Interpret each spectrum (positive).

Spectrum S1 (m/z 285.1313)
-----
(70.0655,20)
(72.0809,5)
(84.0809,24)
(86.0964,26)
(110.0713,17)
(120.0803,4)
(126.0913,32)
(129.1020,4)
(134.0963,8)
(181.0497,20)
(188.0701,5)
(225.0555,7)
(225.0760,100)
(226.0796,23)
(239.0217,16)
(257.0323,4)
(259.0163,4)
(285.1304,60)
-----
Fragments with one fitting formula: 134.0963 C9H12N+, 126.0913 C7H12NO+, 110.0713 C5H8N3+, 86.0964 C5H12N+, 84.0809 C5H10N+, 70.0655 C4H8N+. Commonly read as 110.0713 (histidine immonium), 86.0964 (leucine or isoleucine immonium), 84.0809 (lysine or pipecolate immonium), though other structures fit. No confident formula. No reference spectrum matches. Eluted at 1.1 min.

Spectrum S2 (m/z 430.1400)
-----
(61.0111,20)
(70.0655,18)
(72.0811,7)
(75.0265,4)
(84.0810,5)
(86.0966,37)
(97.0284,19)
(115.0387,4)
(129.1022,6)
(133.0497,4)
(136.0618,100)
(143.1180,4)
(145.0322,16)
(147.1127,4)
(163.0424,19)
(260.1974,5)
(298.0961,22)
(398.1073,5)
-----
Likely formula C16H23N5O7S ([M+H]+, ion C16H24N5O7S+). Class: 5'-deoxyribonucleosides. Confidence 0.88. Eluted at 1.3 min.
Chance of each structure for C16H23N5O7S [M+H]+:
20% CSCC1OC(n2cnc3c(NC4OC(CO)C(O)C4O)ncnc32)C(O)C1O (in silico)
80% none of these
Fragment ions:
163.0424 C6H11O3S+
145.0322 C6H9O2S+
136.0618 C5H6N5+
129.1022 C6H13N2O+
97.0284 C5H5O2+
86.0966 C5H12N+
84.0810 C5H10N+
72.0811 C4H10N+
70.0655 C4H8N+
61.0111 C2H5S+

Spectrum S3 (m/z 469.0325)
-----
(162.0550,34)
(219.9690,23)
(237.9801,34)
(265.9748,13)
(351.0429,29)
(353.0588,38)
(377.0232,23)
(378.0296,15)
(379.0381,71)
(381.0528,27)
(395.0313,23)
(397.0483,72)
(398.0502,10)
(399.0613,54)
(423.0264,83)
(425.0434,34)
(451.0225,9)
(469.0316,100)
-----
Precursor loses H2O to 451.0225, CO2 to 425.0434, CH2O2 to 423.0264, C2H2O3 to 395.0313. Tentative formulas, best first: C21H13N2O9S+ (score 0.54, explains 90%). Top candidate: [M+H]+ of C21H12N2O9S. If C21H13N2O9S+: fragments: 451.0225 C21H11N2O8S+, 425.0434 C20H13N2O7S+, 423.0264 C20H11N2O7S+, 397.0483 C19H13N2O6S+, 381.0528 C19H13N2O5S+, 379.0381 C19H11N2O5S+, 353.0588 C18H13N2O4S+, 351.0429 C18H11N2O4S+. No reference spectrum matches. Eluted at 1.4 min.

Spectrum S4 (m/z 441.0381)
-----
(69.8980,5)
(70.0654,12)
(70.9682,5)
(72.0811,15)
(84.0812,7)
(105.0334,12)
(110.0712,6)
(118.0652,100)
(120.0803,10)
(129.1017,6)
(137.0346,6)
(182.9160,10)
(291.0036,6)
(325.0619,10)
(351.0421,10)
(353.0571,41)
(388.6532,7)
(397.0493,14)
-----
Precursor loses CO2 to 397.0493. Fragments with one fitting formula: 120.0803 C8H10N+, 118.0652 C8H8N+, 110.0712 C5H8N3+, 84.0812 C5H10N+, 72.0811 C4H10N+, 70.0654 C4H8N+. No confident formula. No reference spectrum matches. Eluted at 1.4 min.

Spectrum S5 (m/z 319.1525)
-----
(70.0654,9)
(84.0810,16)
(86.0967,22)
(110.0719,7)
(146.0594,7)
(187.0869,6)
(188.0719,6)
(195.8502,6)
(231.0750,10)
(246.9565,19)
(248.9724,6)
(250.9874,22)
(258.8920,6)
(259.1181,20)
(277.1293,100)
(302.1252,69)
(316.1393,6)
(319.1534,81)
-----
Fragments with one fitting formula: 86.0967 C5H12N+, 84.0810 C5H10N+, 70.0654 C4H8N+. Commonly read as 86.0967 (leucine or isoleucine immonium), 84.0810 (lysine or pipecolate immonium), though other structures fit. No confident formula. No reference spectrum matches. Eluted at 1.5 min.

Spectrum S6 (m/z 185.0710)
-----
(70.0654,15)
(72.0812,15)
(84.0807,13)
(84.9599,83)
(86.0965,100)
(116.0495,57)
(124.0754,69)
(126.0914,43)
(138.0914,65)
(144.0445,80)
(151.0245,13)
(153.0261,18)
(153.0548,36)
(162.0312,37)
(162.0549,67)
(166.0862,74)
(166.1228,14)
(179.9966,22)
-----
Fragments with one fitting formula: 116.0495 C8H6N+, 72.0812 C4H10N+. No confident formula. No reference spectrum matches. Eluted at 1.5 min.

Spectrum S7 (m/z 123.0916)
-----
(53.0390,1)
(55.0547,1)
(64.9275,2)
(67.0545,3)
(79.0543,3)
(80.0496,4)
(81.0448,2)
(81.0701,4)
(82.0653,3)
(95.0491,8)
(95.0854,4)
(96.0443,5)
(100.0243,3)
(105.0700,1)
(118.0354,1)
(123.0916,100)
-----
Ion formula C7H11N2+; adduct and structure open. Eluted at 1.6 min.

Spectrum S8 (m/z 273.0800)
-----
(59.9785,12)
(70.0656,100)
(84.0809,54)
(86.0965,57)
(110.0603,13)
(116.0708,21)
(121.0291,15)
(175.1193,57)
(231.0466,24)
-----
Fragments with one fitting formula: 70.0656 C4H8N+. Commonly read as 70.0656 (proline immonium), though other structures fit. No confident formula. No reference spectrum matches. Eluted at 1.8 min.

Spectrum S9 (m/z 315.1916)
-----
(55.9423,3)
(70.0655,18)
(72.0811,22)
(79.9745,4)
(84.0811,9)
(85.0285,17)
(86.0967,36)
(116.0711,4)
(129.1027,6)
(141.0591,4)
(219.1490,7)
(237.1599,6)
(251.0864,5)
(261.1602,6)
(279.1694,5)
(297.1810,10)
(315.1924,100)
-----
Ion formula C15H27N2O5+; adduct and structure open. This scan alone may not settle the call. Confidence 0.91. Eluted at 1.8 min.
Fragment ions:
315.1924 precursor
297.1810 C15H25N2O4+
279.1694 C15H23N2O3+
261.1602 C15H21N2O2+
237.1599 C13H21N2O2+
219.1490 C13H19N2O+
129.1027 C6H13N2O+
116.0711 C5H10NO2+
86.0967 C5H12N+
85.0285 C4H5O2+
84.0811 C5H10N+
72.0811 C4H10N+
70.0655 C4H8N+

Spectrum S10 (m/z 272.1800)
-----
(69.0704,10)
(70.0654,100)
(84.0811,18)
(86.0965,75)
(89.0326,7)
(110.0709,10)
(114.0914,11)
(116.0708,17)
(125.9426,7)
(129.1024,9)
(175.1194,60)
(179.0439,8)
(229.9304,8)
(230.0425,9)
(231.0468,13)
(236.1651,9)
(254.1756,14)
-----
Fragments with one fitting formula: 129.1024 C6H13N2O+, 114.0914 C6H12NO+, 110.0709 C5H8N3+, 86.0965 C5H12N+, 84.0811 C5H10N+, 70.0654 C4H8N+, 69.0704 C5H9+. Commonly read as 86.0965 (leucine or isoleucine immonium), 84.0811 (lysine or pipecolate immonium), 70.0654 (proline immonium), though other structures fit. No confident formula. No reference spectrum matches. Eluted at 1.9 min.

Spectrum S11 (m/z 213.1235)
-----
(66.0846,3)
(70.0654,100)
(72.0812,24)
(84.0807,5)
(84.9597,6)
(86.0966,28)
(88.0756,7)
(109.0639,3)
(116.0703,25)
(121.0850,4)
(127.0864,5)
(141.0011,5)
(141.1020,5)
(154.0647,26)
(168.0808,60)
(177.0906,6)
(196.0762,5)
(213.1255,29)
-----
Tentative composition C10H17N2O3+. The call may need more than this one scan. Confidence 0.70. Eluted at 1.9 min.
Chance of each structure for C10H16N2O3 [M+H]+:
39% Pro-Pro, O=C(O)C1CCCN1C(=O)C1CCCN1
61% none of these
Fragment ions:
213.1255 precursor
141.1020 C7H13N2O+
127.0864 C6H11N2O+
116.0703 C5H10NO2+
88.0756 C4H10NO+
86.0966 C5H12N+
84.0807 C5H10N+
72.0812 C4H10N+
70.0654 C4H8N+

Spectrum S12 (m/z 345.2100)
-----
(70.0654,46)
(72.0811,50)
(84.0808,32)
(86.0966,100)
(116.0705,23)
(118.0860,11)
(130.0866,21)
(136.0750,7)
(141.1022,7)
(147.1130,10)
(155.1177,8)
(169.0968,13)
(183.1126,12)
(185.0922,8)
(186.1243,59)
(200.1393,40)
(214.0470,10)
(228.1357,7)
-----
Fragments with one fitting formula: 147.1130 C6H15N2O2+, 141.1022 C7H13N2O+, 130.0866 C6H12NO2+, 118.0860 C5H12NO2+, 116.0705 C5H10NO2+, 86.0966 C5H12N+, 84.0808 C5H10N+, 72.0811 C4H10N+, 70.0654 C4H8N+. Commonly read as 86.0966 (leucine or isoleucine immonium), 84.0808 (lysine or pipecolate immonium), 70.0654 (proline immonium), though other structures fit. No confident formula. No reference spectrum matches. Eluted at 1.9 min.

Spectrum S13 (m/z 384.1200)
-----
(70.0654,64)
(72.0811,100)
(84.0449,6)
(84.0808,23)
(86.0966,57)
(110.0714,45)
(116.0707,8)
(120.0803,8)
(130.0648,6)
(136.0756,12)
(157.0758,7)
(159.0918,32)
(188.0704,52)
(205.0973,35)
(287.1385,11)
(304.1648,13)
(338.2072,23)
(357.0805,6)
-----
Precursor loses SO3 to 304.1648. Fragments with one fitting formula: 159.0918 C10H11N2+, 157.0758 C10H9N2+, 136.0756 C8H10NO+, 130.0648 C9H8N+, 120.0803 C8H10N+, 116.0707 C5H10NO2+, 110.0714 C5H8N3+, 86.0966 C5H12N+, 84.0808 C5H10N+, 84.0449 C4H6NO+, 72.0811 C4H10N+, 70.0654 C4H8N+. Commonly read as 159.0918 (tryptophan immonium), 110.0714 (histidine immonium), 86.0966 (leucine or isoleucine immonium), though other structures fit. No confident formula. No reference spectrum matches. Eluted at 2.1 min.

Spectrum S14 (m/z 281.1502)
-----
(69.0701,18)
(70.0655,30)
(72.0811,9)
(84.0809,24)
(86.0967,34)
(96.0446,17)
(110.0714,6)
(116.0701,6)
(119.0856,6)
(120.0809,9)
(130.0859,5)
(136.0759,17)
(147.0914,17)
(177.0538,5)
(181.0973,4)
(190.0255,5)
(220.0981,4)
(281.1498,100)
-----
Likely formula C14H20N2O4 ([M+H]+, ion C14H21N2O4+). Class: Carboxylic acids and derivatives. Confidence 0.86. Eluted at 2.1 min.
Fragment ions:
281.1498 precursor
181.0973 C9H13N2O2+
177.0538 C10H9O3+
147.0914 C9H11N2+
136.0759 C8H10NO+
130.0859 C6H12NO2+
120.0809 C8H10N+
119.0856 C9H11+
116.0701 C5H10NO2+
96.0446 C5H6NO+
86.0967 C5H12N+
84.0809 C5H10N+
72.0811 C4H10N+
70.0655 C4H8N+
69.0701 C5H9+

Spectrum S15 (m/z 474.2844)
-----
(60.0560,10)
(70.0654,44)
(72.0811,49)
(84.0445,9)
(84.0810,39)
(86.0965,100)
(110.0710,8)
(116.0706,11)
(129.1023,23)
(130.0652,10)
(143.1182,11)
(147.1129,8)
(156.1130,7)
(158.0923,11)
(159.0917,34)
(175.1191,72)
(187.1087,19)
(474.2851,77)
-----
Fragments with one fitting formula: 159.0917 C10H11N2+, 158.0923 C6H12N3O2+, 156.1130 C7H14N3O+, 147.1129 C6H15N2O2+, 143.1182 C7H15N2O+, 130.0652 C9H8N+, 129.1023 C6H13N2O+, 116.0706 C5H10NO2+, 110.0710 C5H8N3+, 86.0965 C5H12N+, 84.0810 C5H10N+, 84.0445 C4H6NO+, 72.0811 C4H10N+, 70.0654 C4H8N+. Commonly read as 159.0917 (tryptophan immonium), 86.0965 (leucine or isoleucine immonium), 84.0810 (lysine or pipecolate immonium), though other structures fit. No confident formula. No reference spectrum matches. Eluted at 2.2 min.

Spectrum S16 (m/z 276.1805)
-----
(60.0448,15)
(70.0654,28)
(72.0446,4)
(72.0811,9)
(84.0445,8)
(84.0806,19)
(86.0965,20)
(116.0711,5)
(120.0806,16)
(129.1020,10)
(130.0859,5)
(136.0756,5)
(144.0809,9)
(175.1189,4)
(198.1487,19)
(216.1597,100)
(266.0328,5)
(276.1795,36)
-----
Likely formula C13H25NO5 ([M+H]+, ion C13H26NO5+). Confidence 0.83. Eluted at 2.3 min.
Fragment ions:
276.1795 precursor
216.1597 C11H22NO3+
198.1487 C11H20NO2+
144.0809 C10H10N+
136.0756 C8H10NO+
130.0859 C6H12NO2+
120.0806 C8H10N+
116.0711 C5H10NO2+
86.0965 C5H12N+
84.0806 C5H10N+
84.0445 C4H6NO+
72.0811 C4H10N+
72.0446 C3H6NO+
70.0654 C4H8N+
60.0448 C2H6NO+

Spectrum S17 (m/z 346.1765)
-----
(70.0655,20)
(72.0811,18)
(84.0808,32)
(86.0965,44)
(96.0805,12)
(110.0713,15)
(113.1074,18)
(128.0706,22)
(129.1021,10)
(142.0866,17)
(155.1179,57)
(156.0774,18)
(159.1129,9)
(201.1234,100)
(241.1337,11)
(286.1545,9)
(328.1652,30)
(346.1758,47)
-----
Tentative composition C18H24N3O4+. Confidence 0.70. Eluted at 2.3 min.
Chance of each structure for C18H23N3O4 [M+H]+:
16% CC(=O)NC(CCCCNCC(=O)c1c[nH]c2ccccc12)C(=O)O (in silico)
84% none of these
Fragment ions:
346.1758 precursor
328.1652 C18H22N3O3+
286.1545 C16H20N3O2+
241.1337 C15H17N2O+
201.1234 C9H17N2O3+
159.1129 C7H15N2O2+
156.0774 C6H10N3O2+
155.1179 C8H15N2O+
142.0866 C7H12NO2+
129.1021 C6H13N2O+
128.0706 C6H10NO2+
113.1074 C6H13N2+
110.0713 C5H8N3+
96.0805 C6H10N+
86.0965 C5H12N+
84.0808 C5H10N+
72.0811 C4H10N+
70.0655 C4H8N+

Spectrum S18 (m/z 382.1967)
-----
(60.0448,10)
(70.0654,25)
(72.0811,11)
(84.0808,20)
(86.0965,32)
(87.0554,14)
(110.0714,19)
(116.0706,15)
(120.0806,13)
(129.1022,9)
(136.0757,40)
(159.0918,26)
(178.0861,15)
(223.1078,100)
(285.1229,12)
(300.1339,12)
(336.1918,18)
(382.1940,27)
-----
[M+H]+ of C18H27N3O6; a weak lead is Ser-Tyr-Ile, CCC(C)C(NC(=O)C(Cc1ccc(O)cc1)NC(=O)C(N)CO)C(=O)O or something close to it. Confidence 0.51. Eluted at 2.4 min.
Chance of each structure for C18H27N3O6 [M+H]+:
17% Ser-Tyr-Ile, CCC(C)C(NC(=O)C(Cc1ccc(O)cc1)NC(=O)C(N)CO)C(=O)O
13% Ser-Tyr-Leu, CC(C)CC(NC(=O)C(Cc1ccc(O)cc1)NC(=O)C(N)CO)C(=O)O
70% none of these
Fragment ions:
382.1940 precursor
336.1918 C17H26N3O4+
300.1339 C16H18N3O3+
285.1229 C16H17N2O3+
223.1078 C11H15N2O3+
178.0861 C10H12NO2+
159.0918 C10H11N2+
136.0757 C8H10NO+
129.1022 C6H13N2O+
120.0806 C8H10N+
116.0706 C5H10NO2+
110.0714 C5H8N3+
87.0554 C3H7N2O+
86.0965 C5H12N+
84.0808 C5H10N+
72.0811 C4H10N+
70.0654 C4H8N+
60.0448 C2H6NO+

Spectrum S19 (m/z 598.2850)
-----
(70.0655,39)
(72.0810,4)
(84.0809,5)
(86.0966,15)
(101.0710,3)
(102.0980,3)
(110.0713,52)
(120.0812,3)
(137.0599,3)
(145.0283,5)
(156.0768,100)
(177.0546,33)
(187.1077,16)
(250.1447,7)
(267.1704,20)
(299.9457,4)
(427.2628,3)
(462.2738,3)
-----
Fragments with one fitting formula: 156.0768 C6H10N3O2+, 110.0713 C5H8N3+, 86.0966 C5H12N+, 70.0655 C4H8N+. Commonly read as 110.0713 (histidine immonium), 70.0655 (proline immonium), though other structures fit. No confident formula. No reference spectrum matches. Eluted at 2.5 min.

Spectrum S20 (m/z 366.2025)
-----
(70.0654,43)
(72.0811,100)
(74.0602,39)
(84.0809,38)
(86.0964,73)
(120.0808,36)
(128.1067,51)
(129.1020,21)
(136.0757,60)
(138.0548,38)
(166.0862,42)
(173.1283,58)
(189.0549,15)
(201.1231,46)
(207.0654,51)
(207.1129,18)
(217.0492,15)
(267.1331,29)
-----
[M+H]+ of C18H27N3O5; a weak lead is Ser-Ile-Phe, CCC(C)C(NC(=O)C(N)CO)C(=O)NC(Cc1ccccc1)C(=O)O or something close to it. Class: Polypeptides. Confidence 0.51. Eluted at 2.5 min.
Fragment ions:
267.1331 C13H19N2O4+
207.1129 C11H15N2O2+
207.0654 C11H11O4+
201.1231 C9H17N2O3+
189.0549 C11H9O3+
173.1283 C8H17N2O2+
166.0862 C9H12NO2+
138.0548 C7H8NO2+
136.0757 C8H10NO+
129.1020 C6H13N2O+
128.1067 C7H14NO+
120.0808 C8H10N+
86.0964 C5H12N+
84.0809 C5H10N+
74.0602 C3H8NO+
72.0811 C4H10N+
70.0654 C4H8N+

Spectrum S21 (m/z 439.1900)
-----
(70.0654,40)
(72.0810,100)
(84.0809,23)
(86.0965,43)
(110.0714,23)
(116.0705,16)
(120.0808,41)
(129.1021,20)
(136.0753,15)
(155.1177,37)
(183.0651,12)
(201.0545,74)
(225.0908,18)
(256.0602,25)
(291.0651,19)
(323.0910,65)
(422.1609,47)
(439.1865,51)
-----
Fragments with one fitting formula: 155.1177 C8H15N2O+, 129.1021 C6H13N2O+, 120.0808 C8H10N+, 116.0705 C5H10NO2+, 110.0714 C5H8N3+, 86.0965 C5H12N+, 84.0809 C5H10N+, 72.0810 C4H10N+, 70.0654 C4H8N+. Commonly read as 120.0808 (phenylalanine immonium), 110.0714 (histidine immonium), 86.0965 (leucine or isoleucine immonium), though other structures fit. No confident formula. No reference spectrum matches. Eluted at 2.5 min.

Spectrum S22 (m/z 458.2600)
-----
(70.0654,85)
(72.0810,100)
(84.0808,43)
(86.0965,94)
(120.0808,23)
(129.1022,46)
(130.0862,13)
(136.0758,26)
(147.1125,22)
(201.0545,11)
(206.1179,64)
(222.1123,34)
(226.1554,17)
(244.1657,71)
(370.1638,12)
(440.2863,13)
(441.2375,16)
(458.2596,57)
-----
Tentative composition C20H36N5O7+. Confidence 0.56. Eluted at 2.5 min.
Chance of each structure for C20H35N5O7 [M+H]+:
6% CC(C)C(N)C(=O)NC(CC(=O)O)C(=O)N1CCCC1C(=O)NC(CCCCN)C(=O)O (in silico)
5% CC(=O)NC(C)C(=O)NC(C(=O)N1CCCC1C(=O)NC(CCCCN)C(=O)O)C(C)O
3% CC(C)C(NC(=O)C(N)CC(=O)O)C(=O)N1CCCC1C(=O)NC(CCCCN)C(=O)O (in silico)
86% none of these
Fragment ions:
458.2596 precursor
244.1657 C11H22N3O3+
226.1554 C11H20N3O2+
222.1123 C12H16NO3+
206.1179 C12H16NO2+
201.0545 C12H9O3+
147.1125 C6H15N2O2+
136.0758 C8H10NO+
130.0862 C6H12NO2+
129.1022 C6H13N2O+
120.0808 C8H10N+
86.0965 C5H12N+
84.0808 C5H10N+
72.0810 C4H10N+
70.0654 C4H8N+

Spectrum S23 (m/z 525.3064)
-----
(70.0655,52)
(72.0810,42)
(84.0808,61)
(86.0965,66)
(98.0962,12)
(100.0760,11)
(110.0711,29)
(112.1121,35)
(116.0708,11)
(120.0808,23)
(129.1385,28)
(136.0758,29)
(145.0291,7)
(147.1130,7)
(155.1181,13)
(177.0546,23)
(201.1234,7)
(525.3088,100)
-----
Fragments with one fitting formula: 155.1181 C8H15N2O+, 147.1130 C6H15N2O2+, 136.0758 C8H10NO+, 129.1385 C7H17N2+, 120.0808 C8H10N+, 116.0708 C5H10NO2+, 112.1121 C7H14N+, 110.0711 C5H8N3+, 100.0760 C5H10NO+, 98.0962 C6H12N+, 86.0965 C5H12N+, 84.0808 C5H10N+, 72.0810 C4H10N+, 70.0655 C4H8N+. Commonly read as 136.0758 (tyrosine immonium), 120.0808 (phenylalanine immonium), 110.0711 (histidine immonium), though other structures fit. Tentative formulas, best first: C29H41N4O5+ (score 0.21, explains 94%). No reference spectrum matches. Eluted at 2.6 min.

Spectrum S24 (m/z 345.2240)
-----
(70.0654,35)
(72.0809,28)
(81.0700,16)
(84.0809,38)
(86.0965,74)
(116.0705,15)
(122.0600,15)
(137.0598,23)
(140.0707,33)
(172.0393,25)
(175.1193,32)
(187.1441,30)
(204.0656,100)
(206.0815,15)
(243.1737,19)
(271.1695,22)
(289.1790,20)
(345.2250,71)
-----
Likely formula C14H28N6O4 ([M+H]+, ion C14H29N6O4+). Confidence 0.97. Eluted at 2.6 min.
Fragment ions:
345.2250 precursor
187.1441 C9H19N2O2+
175.1193 C6H15N4O2+
172.0393 C10H6NO2+
140.0707 C7H10NO2+
137.0598 C8H9O2+
122.0600 C7H8NO+
116.0705 C5H10NO2+
86.0965 C5H12N+
84.0809 C5H10N+
81.0700 C6H9+
72.0809 C4H10N+
70.0654 C4H8N+

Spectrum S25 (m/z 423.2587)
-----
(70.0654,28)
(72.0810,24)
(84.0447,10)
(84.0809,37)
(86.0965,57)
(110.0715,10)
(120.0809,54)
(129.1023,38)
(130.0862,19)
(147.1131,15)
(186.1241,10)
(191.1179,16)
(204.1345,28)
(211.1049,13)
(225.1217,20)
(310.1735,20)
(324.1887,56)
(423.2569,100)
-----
Tentative composition C19H36N4NaO5+. Confidence 0.65. Eluted at 2.7 min.
Fragment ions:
423.2569 precursor
324.1887 C14H27N3NaO4+
310.1735 C13H25N3NaO4+
225.1217 C9H18N2NaO3+
211.1049 C8H16N2NaO3+
204.1345 C8H18N3O3+
191.1179 C11H15N2O+
186.1241 C8H16N3O2+
147.1131 C6H15N2O2+
130.0862 C6H12NO2+
129.1023 C6H13N2O+
120.0809 C8H10N+
110.0715 C5H8N3+
86.0965 C5H12N+
84.0809 C5H10N+
84.0447 C4H6NO+
72.0810 C4H10N+
70.0654 C4H8N+

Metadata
Organism: Homo sapiens
Acquired on: Q Exactive
Preparation in this study: Fecal samples resuspended in 5 or 50 percent ACN or MeOH; Q Exactive LC-MS/MS.
Extract: 50% acetonitrile
Material: feces
Project: Fecal characterization test dataset
Repository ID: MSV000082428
